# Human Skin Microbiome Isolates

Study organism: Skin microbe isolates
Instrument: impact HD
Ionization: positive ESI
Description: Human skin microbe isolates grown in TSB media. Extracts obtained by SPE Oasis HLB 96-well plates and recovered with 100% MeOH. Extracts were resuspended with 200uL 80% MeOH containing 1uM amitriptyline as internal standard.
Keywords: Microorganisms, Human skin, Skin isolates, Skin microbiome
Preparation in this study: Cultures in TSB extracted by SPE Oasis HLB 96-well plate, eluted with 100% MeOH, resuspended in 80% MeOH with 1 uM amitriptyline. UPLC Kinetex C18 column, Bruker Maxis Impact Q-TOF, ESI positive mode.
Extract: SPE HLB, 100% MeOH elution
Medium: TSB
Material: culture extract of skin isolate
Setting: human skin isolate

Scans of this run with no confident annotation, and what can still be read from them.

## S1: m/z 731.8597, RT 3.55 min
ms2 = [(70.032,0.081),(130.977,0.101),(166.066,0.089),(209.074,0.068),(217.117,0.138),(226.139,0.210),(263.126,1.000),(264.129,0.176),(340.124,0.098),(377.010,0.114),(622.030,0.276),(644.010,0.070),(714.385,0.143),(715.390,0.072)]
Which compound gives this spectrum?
No annotation.

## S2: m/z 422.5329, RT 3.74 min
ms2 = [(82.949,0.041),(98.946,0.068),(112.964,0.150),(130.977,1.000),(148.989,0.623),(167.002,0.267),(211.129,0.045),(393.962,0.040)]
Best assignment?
Likely inorganic or metal-containing ion. (p = 0.80)

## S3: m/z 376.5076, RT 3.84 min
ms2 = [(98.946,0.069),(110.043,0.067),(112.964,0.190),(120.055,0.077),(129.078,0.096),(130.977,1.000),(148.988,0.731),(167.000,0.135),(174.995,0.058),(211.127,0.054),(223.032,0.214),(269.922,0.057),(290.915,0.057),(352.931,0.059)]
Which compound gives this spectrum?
Likely inorganic or metal-containing ion. A better scan would help confirm this. (p = 0.78)

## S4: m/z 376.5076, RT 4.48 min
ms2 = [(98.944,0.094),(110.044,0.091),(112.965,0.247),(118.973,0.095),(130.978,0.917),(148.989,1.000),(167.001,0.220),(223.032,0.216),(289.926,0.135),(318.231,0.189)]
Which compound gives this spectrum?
Likely inorganic or metal-containing ion. A better scan would help confirm this. (p = 0.78)

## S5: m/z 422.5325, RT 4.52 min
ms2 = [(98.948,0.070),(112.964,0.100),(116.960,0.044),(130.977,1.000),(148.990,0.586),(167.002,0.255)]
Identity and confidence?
Likely inorganic or metal-containing ion. (p = 0.80)

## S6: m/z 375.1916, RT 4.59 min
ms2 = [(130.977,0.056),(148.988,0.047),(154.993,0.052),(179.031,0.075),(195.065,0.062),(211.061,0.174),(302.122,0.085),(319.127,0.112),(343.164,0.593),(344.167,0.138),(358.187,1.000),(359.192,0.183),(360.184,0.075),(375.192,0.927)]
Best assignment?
Tentative composition C20H27N2O5+. This ion alone may not settle the call.

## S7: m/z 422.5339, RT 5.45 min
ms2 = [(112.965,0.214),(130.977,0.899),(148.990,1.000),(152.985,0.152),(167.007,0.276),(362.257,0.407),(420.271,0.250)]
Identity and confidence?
Likely inorganic or metal-containing ion. A better scan would help confirm this. (p = 0.78)

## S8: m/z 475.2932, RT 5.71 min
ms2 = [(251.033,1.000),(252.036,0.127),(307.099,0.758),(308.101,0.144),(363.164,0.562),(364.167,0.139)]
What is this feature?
Tentative composition C26H35N8O+. This ion alone may not settle the call. Much of the strong signal is not assigned to this ion.
